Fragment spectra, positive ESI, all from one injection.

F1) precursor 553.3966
strong (>30%): 313.1826 553.3920 [precursor]
medium (5-30%): 151.1515 206.1367 219.1782 [C12H27OS+] 250.2628 262.2563 264.2695 276.2717 551.5502
ID: Tentative composition C30H58NaO5S+. A better scan would help confirm this. Elutes at 14.4 min.
Possible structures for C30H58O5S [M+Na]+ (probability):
  Didodecyl 3,3'-sulphinylbispropionate, CCCCCCCCCCCCOC(=O)CC[S+]([O-])CCC(=O)OCCCCCCCCCCCC, p=24%
  something else, p=76%

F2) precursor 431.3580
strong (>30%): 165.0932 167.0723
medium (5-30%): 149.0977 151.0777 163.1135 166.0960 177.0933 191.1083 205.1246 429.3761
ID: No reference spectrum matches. Tentative formulas, best first: C28H47O3+ (score 0.15, explains 79%). Elutes at 14.4 min.

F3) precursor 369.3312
strong (>30%): 187.1258 [C12H15N2+] 369.3305 [precursor]
medium (5-30%): 173.1094 [C11H13N2+] 174.1188 188.1294 199.1236 [C13H15N2+] 200.1343 213.1378 [C14H17N2+] 354.3075 355.3057
ID: Tentative composition C25H41N2+. A better scan would help confirm this. Elutes at 14.6 min.

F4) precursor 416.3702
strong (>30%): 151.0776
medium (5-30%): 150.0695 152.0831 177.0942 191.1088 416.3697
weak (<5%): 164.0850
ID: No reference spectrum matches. Tentative formulas, best first: C24H50NO4+ (score 0.15, explains 75%). Elutes at 14.6 min.

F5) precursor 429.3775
strong (>30%): 165.0944 203.1084 [C13H15O2+]
medium (5-30%): 135.1206 149.0940 159.1181 [C12H15+] 174.1060 187.1557 191.1087 [C12H15O2+] 203.1353 205.1242 [C13H17O2+]
ID: Composition C29H49O2+; not identified further. A better scan would help confirm this. Elutes at 14.8 min.
Possible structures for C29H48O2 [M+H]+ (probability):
  C=C(C)CCCC(C)CCCC(C)CCCC1(C)CCc2c(C)c(O)c(C)c(C)c2O1, p=30%
  C=C(C)C(CCC(C)CCCC(C)C)CCC1(C)CCc2c(C)c(O)c(C)c(C)c2O1, p=3%
  something else, p=67%

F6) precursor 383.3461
strong (>30%): 187.1254 [C12H15N2+] 383.3474 [precursor]
medium (5-30%): 186.1188 188.1286 199.1250 [C13H15N2+] 200.1314 213.1435 214.1518 313.2683 [C21H33N2+ loss of C5H10] 368.3242
ID: Tentative composition C26H43N2+. A better scan would help confirm this. Elutes at 15.0 min.

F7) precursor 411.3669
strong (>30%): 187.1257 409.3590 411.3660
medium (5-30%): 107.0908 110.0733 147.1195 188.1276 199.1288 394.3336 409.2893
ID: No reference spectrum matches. No formula scored well. Elutes at 15.1 min.

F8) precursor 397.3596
strong (>30%): 187.1248 [C12H15N2+] 397.3610
medium (5-30%): 110.0646 174.1151 188.1292 213.1401 [C14H17N2+] 213.1785 232.1636 366.0536 382.3324
ID: Tentative composition C27H45N2+. Elutes at 15.6 min.

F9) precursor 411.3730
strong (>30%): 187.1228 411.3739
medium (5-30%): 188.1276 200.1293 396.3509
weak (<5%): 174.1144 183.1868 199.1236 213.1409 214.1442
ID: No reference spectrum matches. Tentative formulas, best first: C28H47N2+ (score 0.36, explains 64%). Elutes at 16.1 min.

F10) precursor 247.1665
strong (>30%): 124.0878 [C6H10N3+] 148.0878 [C8H10N3+ loss of C4H9N3]
medium (5-30%): 107.0611 [C6H7N2+] 125.0905 165.1134 [C8H13N4+ loss of C4H6N2] 189.1119
weak (<5%): 149.0922
ID: Tentative composition C12H19N6+. Elutes at 16.2 min.

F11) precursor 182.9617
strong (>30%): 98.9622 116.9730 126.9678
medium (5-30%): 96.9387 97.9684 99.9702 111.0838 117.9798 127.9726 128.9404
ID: Likely inorganic or metal-containing ion. Elutes at 16.3 min.

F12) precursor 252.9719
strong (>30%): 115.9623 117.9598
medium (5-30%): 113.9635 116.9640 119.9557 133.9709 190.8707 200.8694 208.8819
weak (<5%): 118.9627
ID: Likely inorganic or metal-containing ion. Elutes at 16.4 min.

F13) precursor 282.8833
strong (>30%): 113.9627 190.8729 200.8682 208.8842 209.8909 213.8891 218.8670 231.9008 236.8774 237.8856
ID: Likely inorganic or metal-containing ion. A better scan would help confirm this. Elutes at 16.5 min.

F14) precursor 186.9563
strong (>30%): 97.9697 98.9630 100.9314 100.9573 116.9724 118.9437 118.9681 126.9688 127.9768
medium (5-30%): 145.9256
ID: Likely inorganic or metal-containing ion. Elutes at 16.5 min.

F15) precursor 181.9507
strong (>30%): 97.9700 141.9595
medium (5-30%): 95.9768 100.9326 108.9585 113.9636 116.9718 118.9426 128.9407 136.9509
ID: Likely inorganic or metal-containing ion. Elutes at 16.6 min.

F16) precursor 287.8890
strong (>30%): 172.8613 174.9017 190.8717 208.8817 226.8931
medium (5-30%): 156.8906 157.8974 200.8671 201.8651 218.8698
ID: Likely inorganic or metal-containing ion. A better scan would help confirm this. Elutes at 16.6 min.

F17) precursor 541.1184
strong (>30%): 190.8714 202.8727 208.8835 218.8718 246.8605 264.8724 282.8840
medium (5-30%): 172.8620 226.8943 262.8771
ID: Likely inorganic or metal-containing ion. Elutes at 16.8 min.

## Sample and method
Sample origin: Homo sapiens
Acquired on: maXis
Study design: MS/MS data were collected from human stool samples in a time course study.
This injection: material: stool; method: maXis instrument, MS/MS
Title: Human Stool Study from Human Stool
